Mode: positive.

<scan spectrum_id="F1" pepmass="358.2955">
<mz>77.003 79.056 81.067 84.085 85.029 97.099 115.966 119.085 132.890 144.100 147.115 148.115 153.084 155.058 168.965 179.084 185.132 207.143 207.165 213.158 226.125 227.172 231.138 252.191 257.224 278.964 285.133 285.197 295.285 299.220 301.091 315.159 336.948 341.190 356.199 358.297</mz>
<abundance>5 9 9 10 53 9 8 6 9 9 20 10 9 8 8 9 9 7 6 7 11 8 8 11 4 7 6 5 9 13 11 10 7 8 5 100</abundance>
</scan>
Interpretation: Mass differences fit C3H9N to 299.220. By mass alone: 119.085 C9H11+. tR 6.2 min.

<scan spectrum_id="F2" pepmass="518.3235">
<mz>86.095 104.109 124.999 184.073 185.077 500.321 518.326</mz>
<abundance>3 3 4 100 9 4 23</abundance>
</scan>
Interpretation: C26H49NO7P+; most likely C26H48NO7P as [M+H]+. No structure assigned. Likely class: Glycerophospholipids. This scan alone may not settle the call. tR 6.5 min.
Fragment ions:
- 184.073 C5H15NO4P+
- 518.326 precursor

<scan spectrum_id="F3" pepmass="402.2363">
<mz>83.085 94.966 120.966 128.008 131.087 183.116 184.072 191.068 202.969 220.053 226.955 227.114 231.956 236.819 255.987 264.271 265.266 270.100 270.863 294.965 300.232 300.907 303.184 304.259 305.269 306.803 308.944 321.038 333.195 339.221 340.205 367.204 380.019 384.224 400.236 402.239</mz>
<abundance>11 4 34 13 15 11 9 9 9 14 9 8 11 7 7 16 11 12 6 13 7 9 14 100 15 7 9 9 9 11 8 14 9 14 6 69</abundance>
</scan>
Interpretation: Mass differences fit H2O to 384.224, H3PO4 to 304.259. By mass alone: 83.085 C6H11+. tR 6.3 min.

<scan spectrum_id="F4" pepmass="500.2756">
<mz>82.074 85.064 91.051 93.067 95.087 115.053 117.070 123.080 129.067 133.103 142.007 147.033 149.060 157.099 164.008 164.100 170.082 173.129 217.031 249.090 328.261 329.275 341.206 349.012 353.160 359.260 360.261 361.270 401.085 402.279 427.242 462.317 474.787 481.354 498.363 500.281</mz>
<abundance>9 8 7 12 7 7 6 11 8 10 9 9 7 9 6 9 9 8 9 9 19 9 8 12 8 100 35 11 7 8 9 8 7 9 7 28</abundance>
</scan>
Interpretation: Tentative composition C25H43NO7P+. This scan alone may not settle the call. tR 6.4 min.

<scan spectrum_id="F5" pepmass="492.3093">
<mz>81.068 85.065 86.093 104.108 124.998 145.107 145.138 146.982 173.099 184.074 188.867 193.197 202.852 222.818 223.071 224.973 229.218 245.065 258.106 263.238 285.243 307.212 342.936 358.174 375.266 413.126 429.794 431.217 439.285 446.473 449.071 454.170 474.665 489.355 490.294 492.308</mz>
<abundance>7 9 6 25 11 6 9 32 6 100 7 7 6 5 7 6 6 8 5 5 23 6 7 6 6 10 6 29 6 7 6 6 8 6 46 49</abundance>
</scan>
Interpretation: Composition C24H47NO7P+; not identified further. This scan alone may not settle the call. tR 6.2 min.

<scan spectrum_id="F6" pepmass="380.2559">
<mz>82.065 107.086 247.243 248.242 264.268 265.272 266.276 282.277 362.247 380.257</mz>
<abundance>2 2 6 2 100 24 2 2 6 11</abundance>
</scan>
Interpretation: Composition C18H39NO5P+; not identified further. This scan alone may not settle the call. tR 6.4 min.

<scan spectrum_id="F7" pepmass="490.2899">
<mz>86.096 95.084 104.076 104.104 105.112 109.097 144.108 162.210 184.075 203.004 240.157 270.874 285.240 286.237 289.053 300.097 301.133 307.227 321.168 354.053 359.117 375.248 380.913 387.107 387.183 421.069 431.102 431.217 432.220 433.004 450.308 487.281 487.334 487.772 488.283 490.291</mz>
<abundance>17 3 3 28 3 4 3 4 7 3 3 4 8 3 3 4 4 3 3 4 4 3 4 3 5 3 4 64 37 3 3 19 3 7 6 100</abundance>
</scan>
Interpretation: Lipid LPC 14:0 (C22H46NO7P, [M+Na]+); chains and positions are not fixed. tR 6.4 min.

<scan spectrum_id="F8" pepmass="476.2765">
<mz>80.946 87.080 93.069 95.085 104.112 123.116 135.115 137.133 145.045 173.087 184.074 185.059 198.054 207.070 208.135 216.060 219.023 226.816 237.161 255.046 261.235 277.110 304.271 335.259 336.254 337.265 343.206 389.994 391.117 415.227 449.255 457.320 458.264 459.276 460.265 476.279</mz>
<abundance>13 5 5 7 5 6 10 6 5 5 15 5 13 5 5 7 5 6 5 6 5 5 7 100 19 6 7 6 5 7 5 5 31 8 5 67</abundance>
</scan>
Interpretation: Mass differences fit H2O to 458.264. By mass alone: 123.116 C9H15+, 95.085 C7H11+, 87.080 C5H11O+. tR 6.5 min.

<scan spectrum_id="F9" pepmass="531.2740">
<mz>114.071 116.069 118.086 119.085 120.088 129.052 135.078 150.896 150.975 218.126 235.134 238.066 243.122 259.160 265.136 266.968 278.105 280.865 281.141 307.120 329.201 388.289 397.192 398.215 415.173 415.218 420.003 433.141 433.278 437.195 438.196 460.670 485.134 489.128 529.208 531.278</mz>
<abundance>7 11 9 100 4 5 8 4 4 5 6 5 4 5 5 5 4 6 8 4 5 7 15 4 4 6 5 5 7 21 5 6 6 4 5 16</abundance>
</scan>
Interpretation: By mass alone: 119.085 C9H11+, 118.086 C5H12NO2+. tR 6.2 min.

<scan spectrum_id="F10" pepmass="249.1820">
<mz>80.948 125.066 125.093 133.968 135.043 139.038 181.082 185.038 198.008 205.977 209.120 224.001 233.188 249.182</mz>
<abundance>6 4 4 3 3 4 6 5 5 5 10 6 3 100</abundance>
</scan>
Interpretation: Composition C14H26NaO2+; not identified further. This ion alone may not settle the call. tR 6.1 min.

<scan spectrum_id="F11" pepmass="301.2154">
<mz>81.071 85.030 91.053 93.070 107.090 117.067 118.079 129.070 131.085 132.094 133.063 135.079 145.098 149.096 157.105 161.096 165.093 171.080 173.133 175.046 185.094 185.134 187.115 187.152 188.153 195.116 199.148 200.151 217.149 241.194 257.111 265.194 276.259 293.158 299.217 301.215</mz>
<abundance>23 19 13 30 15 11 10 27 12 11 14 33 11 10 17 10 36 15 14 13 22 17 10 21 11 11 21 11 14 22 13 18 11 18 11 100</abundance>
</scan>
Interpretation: Tentative composition C20H29O2+. tR 6.2 min.

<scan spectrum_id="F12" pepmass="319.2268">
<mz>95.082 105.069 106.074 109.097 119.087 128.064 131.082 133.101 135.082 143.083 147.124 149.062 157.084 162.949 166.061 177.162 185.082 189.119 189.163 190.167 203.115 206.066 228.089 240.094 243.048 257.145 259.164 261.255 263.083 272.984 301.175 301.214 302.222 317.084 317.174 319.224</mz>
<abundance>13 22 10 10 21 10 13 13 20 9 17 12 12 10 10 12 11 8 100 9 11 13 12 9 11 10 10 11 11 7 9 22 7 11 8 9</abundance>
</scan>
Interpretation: C20H31O3+; most likely C20H30O3 as [M+H]+. No structure assigned. Some main peaks are unassigned, so the spectrum may be mixed. tR 6.2 min.

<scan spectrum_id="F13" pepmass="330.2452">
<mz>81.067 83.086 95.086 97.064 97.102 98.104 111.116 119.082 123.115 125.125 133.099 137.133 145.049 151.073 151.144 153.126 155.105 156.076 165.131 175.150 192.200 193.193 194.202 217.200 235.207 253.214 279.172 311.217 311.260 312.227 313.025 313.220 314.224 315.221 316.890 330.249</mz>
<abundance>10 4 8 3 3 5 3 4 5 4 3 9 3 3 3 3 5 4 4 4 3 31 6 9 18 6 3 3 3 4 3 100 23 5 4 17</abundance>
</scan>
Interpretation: Tentative composition C18H36NO2S+. This scan alone may not settle the call. tR 6.3 min.

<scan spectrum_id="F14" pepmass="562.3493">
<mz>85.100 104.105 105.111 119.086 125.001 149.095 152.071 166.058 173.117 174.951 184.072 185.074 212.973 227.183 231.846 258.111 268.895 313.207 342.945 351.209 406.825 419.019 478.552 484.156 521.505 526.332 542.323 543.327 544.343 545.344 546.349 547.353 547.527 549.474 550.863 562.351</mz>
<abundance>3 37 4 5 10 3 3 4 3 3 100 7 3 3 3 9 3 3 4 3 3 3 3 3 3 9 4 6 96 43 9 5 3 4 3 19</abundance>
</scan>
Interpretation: C28H53NO8P+; most likely C28H52NO8P as [M+H]+. No structure assigned. Likely class: Glycerophospholipids. This scan alone may not settle the call. tR 6.0 min.
Fragment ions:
- 184.072 C5H15NO4P+
- 258.111 C15H16NO3+
- 562.351 precursor

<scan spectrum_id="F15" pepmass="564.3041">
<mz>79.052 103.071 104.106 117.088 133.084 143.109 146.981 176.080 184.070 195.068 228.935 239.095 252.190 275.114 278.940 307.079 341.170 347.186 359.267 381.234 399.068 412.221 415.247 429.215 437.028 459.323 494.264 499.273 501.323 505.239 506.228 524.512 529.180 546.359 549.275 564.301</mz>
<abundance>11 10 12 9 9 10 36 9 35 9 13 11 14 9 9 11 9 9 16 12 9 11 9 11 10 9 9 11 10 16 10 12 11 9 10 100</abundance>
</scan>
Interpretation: Tentative composition C28H48NNaO7P+. This scan alone may not settle the call. tR 6.5 min.

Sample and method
Organism or sample type: Homo sapiens
Mass spectrometer: maXis 4G
Preparation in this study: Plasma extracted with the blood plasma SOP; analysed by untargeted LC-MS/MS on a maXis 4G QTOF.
Run details: clinical group: liver cirrhosis; material: blood plasma
Title: Nobel twin study blood plasma
